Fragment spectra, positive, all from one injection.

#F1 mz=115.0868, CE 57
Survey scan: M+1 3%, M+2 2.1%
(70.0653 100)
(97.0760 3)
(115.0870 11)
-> Composition C5H11N2O+; not identified further. Retention time: 6.9 min.
Possible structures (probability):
  Ornithine, NCCCC(N)C(=O)O as [M+H-H2O]+: 0.30
  prolinamide, NC(=O)C1CCCN1 as [M+H]+: 0.06
  3-aminopiperidin-2-one, NC1CCCNC1=O as [M+H]+: 0.03
  something else: 0.61
Assigned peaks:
  m/z 70.0653 C4H8N+ (loss of CH3NO)
  m/z 115.0870 C5H11N2O+ (precursor)

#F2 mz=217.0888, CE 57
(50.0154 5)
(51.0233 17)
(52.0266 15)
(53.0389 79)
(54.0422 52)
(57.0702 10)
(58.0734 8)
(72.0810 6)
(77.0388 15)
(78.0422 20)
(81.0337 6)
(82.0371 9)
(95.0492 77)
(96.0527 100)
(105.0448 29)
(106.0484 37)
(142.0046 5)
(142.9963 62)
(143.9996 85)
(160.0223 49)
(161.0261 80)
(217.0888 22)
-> Reads as magnesium adduct ion (MgC4H16N3O4Na+). Retention time: 6.9 min.

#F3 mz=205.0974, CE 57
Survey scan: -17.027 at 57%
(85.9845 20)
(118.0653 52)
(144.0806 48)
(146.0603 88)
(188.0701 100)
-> Likely Tryptophan, NC(Cc1c[nH]c2ccccc12)C(=O)O (C11H12N2O2, [M+H]+). Retention time: 6.9 min.
Possible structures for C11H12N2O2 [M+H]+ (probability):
  Tryptophan, NC(Cc1c[nH]c2ccccc12)C(=O)O: 0.72
  something else: 0.28
Assigned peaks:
  m/z 118.0653 C8H8N+ from *c1c[nH]c2ccccc12
  m/z 144.0806 C10H10N+ (loss of CH3NO2)
  m/z 146.0603 C9H8NO+ (loss of C2H5NO)
  m/z 188.0701 C11H10NO2+ (loss of NH3)

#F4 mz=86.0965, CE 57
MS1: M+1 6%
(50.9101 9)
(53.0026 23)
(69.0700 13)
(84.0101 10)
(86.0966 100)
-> Composition C5H12N+; not identified further. Retention time: 7.0 min.

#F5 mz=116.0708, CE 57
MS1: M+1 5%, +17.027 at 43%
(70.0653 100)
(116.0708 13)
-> Likely formula C5H9NO2 ([M+H]+, ion C5H10NO2+). Retention time: 7.0 min.
Possible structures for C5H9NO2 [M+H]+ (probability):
  Proline, O=C(O)C1CCCN1: 0.32
  something else: 0.68
Assigned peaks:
  m/z 70.0653 C4H8N+ (loss of CH2O2)
  m/z 116.0708 C5H10NO2+ (precursor)

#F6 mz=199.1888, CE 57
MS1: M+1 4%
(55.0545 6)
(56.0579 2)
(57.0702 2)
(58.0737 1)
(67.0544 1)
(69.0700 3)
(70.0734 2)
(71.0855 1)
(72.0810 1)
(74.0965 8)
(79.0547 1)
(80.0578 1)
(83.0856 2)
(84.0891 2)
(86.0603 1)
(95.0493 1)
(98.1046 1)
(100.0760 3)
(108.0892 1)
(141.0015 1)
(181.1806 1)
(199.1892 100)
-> Tentatively Azacyclotridecan-2-one, O=C1CCCCCCCCCCCN1 (C12H23NO, [M+H]+). What was isolated is the M+1 isotope of that ion. Retention time: 7.0 min.

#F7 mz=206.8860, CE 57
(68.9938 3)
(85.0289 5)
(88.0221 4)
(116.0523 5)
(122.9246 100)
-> Reads as inorganic or metal-containing ion. A better scan would help confirm this. Retention time: 7.0 min.

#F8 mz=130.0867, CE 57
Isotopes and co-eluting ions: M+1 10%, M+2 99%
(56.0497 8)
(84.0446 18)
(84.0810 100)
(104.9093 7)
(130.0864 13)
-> Tentatively Pipecolic acid, O=C(O)C1CCCCN1 (C6H11NO2, [M+H]+). Retention time: 7.0 min.
Possible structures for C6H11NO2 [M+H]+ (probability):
  Pipecolic acid, O=C(O)C1CCCCN1: 0.69
  something else: 0.31
Assigned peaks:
  m/z 56.0497 C3H6N+ (loss of C3H6O2)
  m/z 84.0446 C4H6NO+ (loss of C2H6O)
  m/z 84.0810 C5H10N+ (loss of CH2O2)
  m/z 130.0864 C6H12NO2+ (precursor)

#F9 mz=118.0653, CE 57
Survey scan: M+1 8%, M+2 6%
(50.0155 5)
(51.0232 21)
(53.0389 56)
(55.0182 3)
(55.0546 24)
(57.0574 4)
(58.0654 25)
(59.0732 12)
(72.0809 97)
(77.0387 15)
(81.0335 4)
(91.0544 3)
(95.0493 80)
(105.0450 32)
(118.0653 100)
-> Composition C8H8N+; not identified further. May be an in-source fragment. Retention time: 7.0 min.

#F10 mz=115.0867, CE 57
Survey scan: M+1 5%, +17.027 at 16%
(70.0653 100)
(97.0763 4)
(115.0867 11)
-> Composition C5H11N2O+; not identified further. Retention time: 7.0 min.
Possible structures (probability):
  Ornithine, NCCCC(N)C(=O)O as [M+H-H2O]+: 0.30
  prolinamide, NC(=O)C1CCCN1 as [M+H]+: 0.06
  3-aminopiperidin-2-one, NC1CCCNC1=O as [M+H]+: 0.03
  something else: 0.61
Assigned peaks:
  m/z 70.0653 C4H8N+ (loss of CH3NO)
  m/z 97.0763 C5H9N2+ (loss of H2O)
  m/z 115.0867 C5H11N2O+ (precursor)

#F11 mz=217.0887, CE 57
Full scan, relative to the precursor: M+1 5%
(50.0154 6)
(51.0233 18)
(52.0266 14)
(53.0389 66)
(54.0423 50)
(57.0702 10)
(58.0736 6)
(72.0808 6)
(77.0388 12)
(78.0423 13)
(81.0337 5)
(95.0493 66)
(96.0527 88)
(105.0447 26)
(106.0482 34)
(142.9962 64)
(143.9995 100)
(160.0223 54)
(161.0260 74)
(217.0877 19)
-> Reads as magnesium adduct ion (MgC4H16N3O4Na+). Retention time: 7.0 min.

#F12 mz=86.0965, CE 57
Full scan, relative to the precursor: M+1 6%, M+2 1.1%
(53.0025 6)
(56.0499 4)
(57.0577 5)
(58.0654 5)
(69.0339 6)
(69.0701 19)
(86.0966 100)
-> Likely formula C5H11N ([M+H]+, ion C5H12N+). Retention time: 7.0 min.
Possible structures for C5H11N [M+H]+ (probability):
  pentan-2-imine, CCCC(C)=N: 0.07
  Piperidine, C1CCNCC1: 0.07
  something else: 0.86
Assigned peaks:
  m/z 56.0499 C3H6N+ (loss of C2H6)
  m/z 58.0654 C3H8N+ (loss of C2H4)
  m/z 69.0701 C5H9+ (loss of NH3)
  m/z 86.0966 C5H12N+ (precursor)

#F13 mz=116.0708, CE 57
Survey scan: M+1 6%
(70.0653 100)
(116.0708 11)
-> Likely formula C5H9NO2 ([M+H]+, ion C5H10NO2+). Retention time: 7.0 min.
Possible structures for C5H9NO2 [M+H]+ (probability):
  Proline, O=C(O)C1CCCN1: 0.32
  something else: 0.68
Assigned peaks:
  m/z 70.0653 C4H8N+ (loss of CH2O2)
  m/z 116.0708 C5H10NO2+ (precursor)

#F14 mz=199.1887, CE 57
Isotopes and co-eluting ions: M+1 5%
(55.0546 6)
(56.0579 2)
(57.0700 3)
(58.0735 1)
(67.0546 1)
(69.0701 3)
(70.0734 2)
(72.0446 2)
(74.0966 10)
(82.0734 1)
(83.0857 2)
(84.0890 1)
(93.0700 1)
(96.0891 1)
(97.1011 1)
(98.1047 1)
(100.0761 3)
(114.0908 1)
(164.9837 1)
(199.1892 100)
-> Tentatively Azacyclotridecan-2-one, O=C1CCCCCCCCCCCN1 (C12H23NO, [M+H]+). What was isolated is the M+1 isotope of that ion. Retention time: 7.0 min.

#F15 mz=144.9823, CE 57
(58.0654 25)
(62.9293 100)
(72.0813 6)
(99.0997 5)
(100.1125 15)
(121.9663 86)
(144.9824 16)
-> Reads as inorganic or metal-containing ion. A better scan would help confirm this. Retention time: 7.0 min.

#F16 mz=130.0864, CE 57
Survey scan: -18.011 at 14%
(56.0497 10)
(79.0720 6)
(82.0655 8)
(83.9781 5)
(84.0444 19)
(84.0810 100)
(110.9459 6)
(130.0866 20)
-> Tentatively Pipecolic acid, O=C(O)C1CCCCN1 (C6H11NO2, [M+H]+). Retention time: 7.0 min.
Possible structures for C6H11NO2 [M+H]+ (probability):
  Pipecolic acid, O=C(O)C1CCCCN1: 0.68
  something else: 0.32
Assigned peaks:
  m/z 56.0497 C3H6N+ (loss of C3H6O2)
  m/z 82.0655 C5H8N+ (loss of CH4O2)
  m/z 84.0444 C4H6NO+ (loss of C2H6O)
  m/z 84.0810 C5H10N+ (loss of CH2O2)
  m/z 130.0866 C6H12NO2+ (precursor)

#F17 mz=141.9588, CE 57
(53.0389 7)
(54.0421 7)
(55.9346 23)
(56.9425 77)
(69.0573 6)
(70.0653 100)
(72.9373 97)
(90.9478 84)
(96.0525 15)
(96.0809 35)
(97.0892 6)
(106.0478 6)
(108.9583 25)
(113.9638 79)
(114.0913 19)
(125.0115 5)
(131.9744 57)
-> Reads as inorganic or metal-containing ion. The spectrum may be mixed. Retention time: 7.1 min.

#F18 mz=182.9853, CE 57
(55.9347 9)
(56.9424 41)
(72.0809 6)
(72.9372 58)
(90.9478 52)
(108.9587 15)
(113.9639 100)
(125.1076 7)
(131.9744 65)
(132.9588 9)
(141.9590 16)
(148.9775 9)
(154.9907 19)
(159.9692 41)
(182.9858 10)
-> Reads as inorganic or metal-containing ion. Retention time: 7.1 min.

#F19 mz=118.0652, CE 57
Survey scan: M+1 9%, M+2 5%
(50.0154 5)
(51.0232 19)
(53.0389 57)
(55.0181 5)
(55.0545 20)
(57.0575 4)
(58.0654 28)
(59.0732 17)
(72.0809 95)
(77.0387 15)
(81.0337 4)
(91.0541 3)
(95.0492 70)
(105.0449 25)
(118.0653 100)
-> Composition C8H8N+; not identified further. Retention time: 7.1 min.

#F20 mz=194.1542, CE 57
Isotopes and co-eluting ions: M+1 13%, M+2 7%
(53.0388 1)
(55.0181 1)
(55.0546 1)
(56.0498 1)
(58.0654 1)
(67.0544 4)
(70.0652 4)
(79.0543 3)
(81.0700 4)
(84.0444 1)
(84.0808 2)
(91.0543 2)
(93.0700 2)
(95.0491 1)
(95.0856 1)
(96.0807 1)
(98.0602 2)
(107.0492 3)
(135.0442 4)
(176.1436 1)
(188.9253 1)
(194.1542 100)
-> Likely formula C12H19NO ([M+H]+, ion C12H20NO+). Retention time: 7.1 min.
Possible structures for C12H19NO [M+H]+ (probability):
  1-azatricyclo[7.3.1.05,13]tridecan-2-one, O=C1CCC2CCCC3CCCN1C32: 0.17
  something else: 0.83
Assigned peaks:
  m/z 53.0388 C4H5+
  m/z 55.0181 C3H3O+
  m/z 55.0546 C4H7+
  m/z 56.0498 C3H6N+
  m/z 58.0654 C3H8N+
  m/z 67.0544 C5H7+
  m/z 70.0652 C4H8N+
  m/z 79.0543 C6H7+
  m/z 81.0700 C6H9+
  m/z 84.0444 C4H6NO+
  m/z 84.0808 C5H10N+
  m/z 91.0543 C7H7+
  m/z 93.0700 C7H9+
  m/z 95.0491 C6H7O+ (loss of C6H13N)
  m/z 95.0856 C7H11+ (loss of C5H9NO)
  m/z 96.0807 C6H10N+ (loss of C6H10O)
  m/z 98.0602 C5H8NO+ (loss of C7H12)
  m/z 107.0492 C7H7O+ (loss of C5H13N)
  m/z 176.1436 C12H18N+ (loss of H2O)
  m/z 194.1542 C12H20NO+ (precursor)

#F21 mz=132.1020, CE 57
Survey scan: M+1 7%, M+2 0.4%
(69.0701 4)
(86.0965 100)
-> Likely formula C6H13NO2 ([M+H]+, ion C6H14NO2+). Likely class: Carboxylic acids and derivatives. Retention time: 7.1 min.
Possible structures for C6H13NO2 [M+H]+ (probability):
  Leucine, CC(C)CC(N)C(=O)O: 0.32
  Isoleucine, CCC(C)C(N)C(=O)O: 0.07
  something else: 0.61
Assigned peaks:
  m/z 69.0701 C5H9+ (loss of CH5NO2)
  m/z 86.0965 C5H12N+ (loss of CH2O2)

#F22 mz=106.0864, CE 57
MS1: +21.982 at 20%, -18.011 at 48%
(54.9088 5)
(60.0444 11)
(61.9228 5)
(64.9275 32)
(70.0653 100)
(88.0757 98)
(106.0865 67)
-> Likely Diethanolamine, OCCNCCO (C4H11NO2, [M+H]+). Retention time: 7.1 min.
Possible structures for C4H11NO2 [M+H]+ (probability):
  Diethanolamine, OCCNCCO: 0.87
  something else: 0.13
Assigned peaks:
  m/z 60.0444 C2H6NO+ (loss of C2H6O)
  m/z 70.0653 C4H8N+ (loss of 2 H2O)
  m/z 88.0757 C4H10NO+ (loss of H2O)
  m/z 106.0865 C4H12NO2+ (precursor)

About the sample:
Study organism: Eggerthella lenta
Instrument: Thermo Q Exactive HF hybrid Orbitrap
Sample: strain: c; time point: TP4; arg group: HR; material: Bacterial culture supernatant; time: 56
Data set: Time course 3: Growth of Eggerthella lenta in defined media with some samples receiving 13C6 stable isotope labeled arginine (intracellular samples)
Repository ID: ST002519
